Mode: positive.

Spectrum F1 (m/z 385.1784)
81.0700	5 C6H9+;
91.8890	5;
93.0699	11 C7H9+;
95.0854	6 C7H11+;
97.1013	4 C7H13+;
109.1013	3 C8H13+;
111.1170	4 C8H15+;
123.1167	3 C9H15+;
202.2066	3;
226.0341	3;
295.2274	4;
299.2583	5;
368.3885	4;
385.1783	100 precursor
Assignment: Tentative composition C26H25O3+. May be an in-source fragment. Estimated probability 0.85. It comes off at 6.5 min.

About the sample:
Organism or sample type: Homo sapiens
MS platform: Q Exactive
Study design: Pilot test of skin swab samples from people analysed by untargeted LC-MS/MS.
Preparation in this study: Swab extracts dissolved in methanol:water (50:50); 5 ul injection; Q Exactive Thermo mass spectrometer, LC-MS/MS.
Sample: method: Q Exactive, LC-MS/MS; material: skin swab; extract: methanol:water (50:50)
Dataset: CMI Loreal pilot swab samples test
Accession: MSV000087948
